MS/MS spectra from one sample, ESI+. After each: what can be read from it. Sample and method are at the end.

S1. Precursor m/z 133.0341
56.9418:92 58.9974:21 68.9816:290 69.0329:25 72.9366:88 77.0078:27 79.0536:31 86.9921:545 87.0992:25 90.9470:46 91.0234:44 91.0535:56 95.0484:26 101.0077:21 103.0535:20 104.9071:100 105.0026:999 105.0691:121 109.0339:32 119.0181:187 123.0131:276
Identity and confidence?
Likely magnesium adduct ion: MgC3H9O4+. Confidence 0.97. Retention 392 s.

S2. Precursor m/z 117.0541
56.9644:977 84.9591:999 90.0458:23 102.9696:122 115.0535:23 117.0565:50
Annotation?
Tentative composition C5H9O3+. The call may need more than this one scan. Some main peaks are unassigned, so the spectrum may be mixed. Retention 392 s.

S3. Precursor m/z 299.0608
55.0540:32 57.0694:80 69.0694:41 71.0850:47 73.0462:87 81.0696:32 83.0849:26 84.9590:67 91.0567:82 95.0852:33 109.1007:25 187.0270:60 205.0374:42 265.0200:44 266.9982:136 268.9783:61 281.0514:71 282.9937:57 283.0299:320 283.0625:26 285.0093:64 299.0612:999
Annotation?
By mass alone: 95.0852 C7H11+, 83.0849 C6H11+, 81.0696 C6H9+, 71.0850 C5H11+, 69.0694 C5H9+, 57.0694 C4H9+, 55.0540 C4H7+. Formula: undetermined. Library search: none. Retention 391 s.

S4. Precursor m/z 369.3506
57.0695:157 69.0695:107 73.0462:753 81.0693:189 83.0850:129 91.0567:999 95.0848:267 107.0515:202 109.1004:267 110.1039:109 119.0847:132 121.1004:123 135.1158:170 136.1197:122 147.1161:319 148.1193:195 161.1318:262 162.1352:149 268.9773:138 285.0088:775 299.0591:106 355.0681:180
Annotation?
The ion is C27H45+. A better scan would help confirm this. Some main peaks are unassigned, so the spectrum may be mixed. Retention 391 s.

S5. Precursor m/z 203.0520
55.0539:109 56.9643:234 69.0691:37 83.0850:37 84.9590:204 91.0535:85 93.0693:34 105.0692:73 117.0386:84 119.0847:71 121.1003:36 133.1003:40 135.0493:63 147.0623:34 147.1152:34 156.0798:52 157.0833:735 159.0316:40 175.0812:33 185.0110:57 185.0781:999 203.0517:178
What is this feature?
Tentative composition C6H12NaO6+. The call may need more than this one scan. Some main peaks are unassigned, so the spectrum may be mixed. Retention 392 s.

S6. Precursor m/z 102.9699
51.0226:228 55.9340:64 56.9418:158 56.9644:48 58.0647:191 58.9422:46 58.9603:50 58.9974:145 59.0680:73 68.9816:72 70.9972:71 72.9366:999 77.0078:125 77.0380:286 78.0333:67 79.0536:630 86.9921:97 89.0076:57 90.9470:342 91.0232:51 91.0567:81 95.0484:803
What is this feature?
Formula: undetermined. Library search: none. Retention 392 s.

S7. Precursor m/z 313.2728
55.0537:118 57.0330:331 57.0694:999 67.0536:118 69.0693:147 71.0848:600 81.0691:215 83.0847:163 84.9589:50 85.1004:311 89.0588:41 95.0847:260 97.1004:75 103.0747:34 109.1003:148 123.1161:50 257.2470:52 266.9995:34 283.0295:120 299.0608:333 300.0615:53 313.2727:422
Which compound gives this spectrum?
A weak lead: MG 16:0, C19H38O4, [M+H-H2O]+. Confidence 0.63. Retention 392 s.
Assigned peaks: m/z 313.2727 precursor; m/z 123.1161 C9H15+ (loss of C10H22O3); m/z 109.1003 C8H13+; m/z 97.1004 C7H13+; m/z 95.0847 C7H11+; m/z 85.1004 C6H13+; m/z 83.0847 C6H11+; m/z 81.0691 C6H9+; m/z 71.0848 C5H11+; m/z 69.0693 C5H9+; m/z 67.0536 C5H7+; m/z 57.0694 C4H9+; m/z 57.0330 C3H5O+; m/z 55.0537 C4H7+

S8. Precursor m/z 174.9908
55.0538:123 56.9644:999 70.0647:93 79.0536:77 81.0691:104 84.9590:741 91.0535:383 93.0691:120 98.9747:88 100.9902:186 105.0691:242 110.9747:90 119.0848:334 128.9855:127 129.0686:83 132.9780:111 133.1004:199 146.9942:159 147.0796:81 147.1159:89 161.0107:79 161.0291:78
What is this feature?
Neutral losses: CH2O2 to 128.9855, C2H2O3 to 100.9902. Formula: undetermined. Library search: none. Retention 391 s.

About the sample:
Species: Homo sapiens
Acquired on: Orbitrap Fusion Lumos
Group: suite 2 material C
Extract: cold ethanol protein precipitation
Material: plasma (NIST RM 8231 suite)
Method: C18 HSS T3, positive mode
Project: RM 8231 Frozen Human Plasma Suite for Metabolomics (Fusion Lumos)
